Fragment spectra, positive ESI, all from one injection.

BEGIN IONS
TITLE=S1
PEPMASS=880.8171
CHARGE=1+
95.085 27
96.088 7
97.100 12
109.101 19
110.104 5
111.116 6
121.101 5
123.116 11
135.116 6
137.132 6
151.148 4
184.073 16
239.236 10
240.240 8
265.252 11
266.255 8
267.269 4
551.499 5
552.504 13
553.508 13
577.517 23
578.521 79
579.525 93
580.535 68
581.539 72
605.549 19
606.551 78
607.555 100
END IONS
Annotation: Tentative composition C55H108NO6+. What was isolated is the M+2 isotope of that ion. Observed at 71.9 min.

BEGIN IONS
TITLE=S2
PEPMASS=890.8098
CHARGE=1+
563.660 8
577.651 47
589.738 8
591.640 100 C41H83O+
592.429 2
603.630 30
605.663 9
617.633 36
631.654 2
873.890 18
END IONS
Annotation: Tentative composition C56H108NO6+. A better scan would help confirm this. Observed at 71.6 min.

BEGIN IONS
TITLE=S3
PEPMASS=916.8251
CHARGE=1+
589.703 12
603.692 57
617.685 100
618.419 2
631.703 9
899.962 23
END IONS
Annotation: Tentative composition C58H110NO6+. A better scan would help confirm this. Observed at 71.7 min.

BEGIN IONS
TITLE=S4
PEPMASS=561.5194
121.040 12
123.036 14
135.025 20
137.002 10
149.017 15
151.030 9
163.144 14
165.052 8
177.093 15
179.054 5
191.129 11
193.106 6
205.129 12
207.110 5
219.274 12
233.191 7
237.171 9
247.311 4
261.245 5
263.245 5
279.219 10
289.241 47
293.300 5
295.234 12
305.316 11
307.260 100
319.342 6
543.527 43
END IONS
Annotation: Tentative composition C37H69O3+. Another ion of the same compound would help confirm this. Some main peaks are unassigned, so the spectrum may be mixed. Observed at 71.8 min.

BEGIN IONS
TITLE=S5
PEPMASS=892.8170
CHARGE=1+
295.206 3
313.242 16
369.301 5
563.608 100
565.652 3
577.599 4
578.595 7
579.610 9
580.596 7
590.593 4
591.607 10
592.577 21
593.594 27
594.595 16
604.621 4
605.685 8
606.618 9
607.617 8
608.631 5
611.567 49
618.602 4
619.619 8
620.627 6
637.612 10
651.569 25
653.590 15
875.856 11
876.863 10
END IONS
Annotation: Tentative composition C56H108NO6+. What was isolated is the M+2 isotope of that ion. Observed at 71.8 min.

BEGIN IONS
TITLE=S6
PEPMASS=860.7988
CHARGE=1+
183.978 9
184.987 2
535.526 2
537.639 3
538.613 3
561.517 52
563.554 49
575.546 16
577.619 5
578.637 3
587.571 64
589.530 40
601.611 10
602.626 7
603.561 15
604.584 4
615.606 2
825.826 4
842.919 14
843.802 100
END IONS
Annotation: Tentative composition C55H106NO5+. Observed at 71.9 min.

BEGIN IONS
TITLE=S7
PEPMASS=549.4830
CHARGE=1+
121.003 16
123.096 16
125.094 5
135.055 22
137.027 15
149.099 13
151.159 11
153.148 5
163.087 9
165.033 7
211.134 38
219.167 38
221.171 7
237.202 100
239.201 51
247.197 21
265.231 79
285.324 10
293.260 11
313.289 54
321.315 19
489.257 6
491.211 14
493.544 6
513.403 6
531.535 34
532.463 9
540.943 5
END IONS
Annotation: Ion formula C35H65O4+; adduct and structure open. A better scan would help confirm this. Observed at 71.8 min.

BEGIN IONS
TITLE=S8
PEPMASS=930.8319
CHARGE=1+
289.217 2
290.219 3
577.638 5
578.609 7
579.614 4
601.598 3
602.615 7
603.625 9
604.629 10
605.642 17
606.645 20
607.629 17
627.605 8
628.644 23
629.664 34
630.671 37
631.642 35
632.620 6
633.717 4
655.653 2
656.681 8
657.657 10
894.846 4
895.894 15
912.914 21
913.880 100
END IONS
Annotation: Tentative composition C59H110NO6+. What was isolated is the M+2 isotope of that ion. Observed at 71.6 min.

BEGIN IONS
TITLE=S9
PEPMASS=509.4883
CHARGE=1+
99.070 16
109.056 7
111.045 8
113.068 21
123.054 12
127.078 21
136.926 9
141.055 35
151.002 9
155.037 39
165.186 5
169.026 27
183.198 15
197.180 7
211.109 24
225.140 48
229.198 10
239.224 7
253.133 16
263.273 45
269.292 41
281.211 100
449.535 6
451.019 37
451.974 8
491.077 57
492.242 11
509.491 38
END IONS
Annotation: Tentative composition C33H65O3+. A better scan would help confirm this. Some main peaks are unassigned, so the spectrum may be mixed. Observed at 71.8 min.

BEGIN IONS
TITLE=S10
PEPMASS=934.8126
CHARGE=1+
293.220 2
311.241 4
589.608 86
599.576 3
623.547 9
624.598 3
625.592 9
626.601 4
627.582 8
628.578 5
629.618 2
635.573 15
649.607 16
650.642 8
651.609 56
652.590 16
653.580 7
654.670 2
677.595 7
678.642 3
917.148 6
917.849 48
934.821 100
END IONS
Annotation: Tentative composition C61H108NO5+. A better scan would help confirm this. Observed at 71.5 min.

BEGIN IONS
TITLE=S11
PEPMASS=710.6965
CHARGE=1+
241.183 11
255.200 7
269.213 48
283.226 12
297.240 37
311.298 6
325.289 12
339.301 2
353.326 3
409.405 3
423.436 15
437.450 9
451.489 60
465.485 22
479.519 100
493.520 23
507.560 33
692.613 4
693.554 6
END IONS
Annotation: Tentative composition C45H92NO4+. Observed at 71.6 min.

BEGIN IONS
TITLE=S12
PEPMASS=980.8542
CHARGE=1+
295.188 2
313.239 5
341.298 2
605.637 8
625.573 9 C39H77O5+
631.654 7
633.634 34
634.630 2
635.718 2
651.568 5 C44H75O3+
653.601 23
659.642 13
679.607 27
681.628 15
707.640 9
945.831 5
963.862 100 C63H113NO5+•
END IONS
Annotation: Tentative composition C63H114NO6+. A better scan would help confirm this. Observed at 71.9 min.

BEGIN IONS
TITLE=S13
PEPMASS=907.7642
597.530 5
599.581 8
601.588 2
603.611 8
604.599 3
605.626 6
606.598 6
607.632 6
608.622 2
623.590 19
625.540 100 C38H73O6+
626.521 7
627.568 13
651.599 12
653.606 3
889.854 3
890.933 2
END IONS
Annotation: Likely formula C57H104O6 ([M+Na]+, ion C57H104NaO6+). Class: Glycerolipids. A better scan would help confirm this. Observed at 71.5 min.

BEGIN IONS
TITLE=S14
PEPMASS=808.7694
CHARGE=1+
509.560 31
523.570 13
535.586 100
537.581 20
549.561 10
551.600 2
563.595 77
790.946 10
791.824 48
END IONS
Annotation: Tentative composition C51H102NO5+. A better scan would help confirm this. Observed at 71.7 min.

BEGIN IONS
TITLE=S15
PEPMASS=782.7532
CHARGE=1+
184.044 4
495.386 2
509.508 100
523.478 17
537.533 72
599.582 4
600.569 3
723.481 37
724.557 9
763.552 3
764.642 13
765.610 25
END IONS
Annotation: Tentative composition C49H100NO5+. Some main peaks are unassigned, so the spectrum may be mixed. Observed at 71.8 min.

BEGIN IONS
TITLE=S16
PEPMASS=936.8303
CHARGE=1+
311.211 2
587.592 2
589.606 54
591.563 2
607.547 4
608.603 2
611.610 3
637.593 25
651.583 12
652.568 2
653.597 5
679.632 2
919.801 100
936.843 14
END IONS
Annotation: Tentative composition C61H110NO5+. A better scan would help confirm this. Observed at 71.8 min.

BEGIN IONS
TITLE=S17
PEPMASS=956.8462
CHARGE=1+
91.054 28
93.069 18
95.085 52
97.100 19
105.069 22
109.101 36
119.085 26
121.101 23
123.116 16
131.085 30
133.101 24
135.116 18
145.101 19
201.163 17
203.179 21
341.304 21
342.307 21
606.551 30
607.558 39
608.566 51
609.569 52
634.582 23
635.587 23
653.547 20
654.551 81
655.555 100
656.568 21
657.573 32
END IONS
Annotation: Tentative composition C61H112NO6+. What was isolated is the M+2 isotope of that ion. Observed at 71.9 min.

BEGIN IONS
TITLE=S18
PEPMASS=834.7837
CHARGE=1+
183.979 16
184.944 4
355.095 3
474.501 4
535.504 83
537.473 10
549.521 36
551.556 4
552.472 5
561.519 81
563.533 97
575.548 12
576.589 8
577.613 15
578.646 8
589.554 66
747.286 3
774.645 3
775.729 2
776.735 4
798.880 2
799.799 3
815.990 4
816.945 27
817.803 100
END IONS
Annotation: Ion formula C53H104NO5+; adduct and structure open. Observed at 71.7 min.

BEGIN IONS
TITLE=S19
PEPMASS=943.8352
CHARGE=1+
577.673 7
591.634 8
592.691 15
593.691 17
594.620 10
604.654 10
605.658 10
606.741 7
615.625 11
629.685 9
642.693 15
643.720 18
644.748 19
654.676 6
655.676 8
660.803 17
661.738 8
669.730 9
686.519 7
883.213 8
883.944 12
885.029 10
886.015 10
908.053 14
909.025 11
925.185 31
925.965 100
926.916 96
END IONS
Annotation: Tentative composition C59H111N2O6+. Another ion of the same compound would help confirm this. Observed at 71.4 min.

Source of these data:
Sample origin: Homo sapiens
Instrument: LTQ Orbitrap Velos
Method: lipidomics, positive mode
Material: Calu-3 2B4 cells
Time: 7 hours
Treatment: MERS-CoV delta4b mutant infection
Title: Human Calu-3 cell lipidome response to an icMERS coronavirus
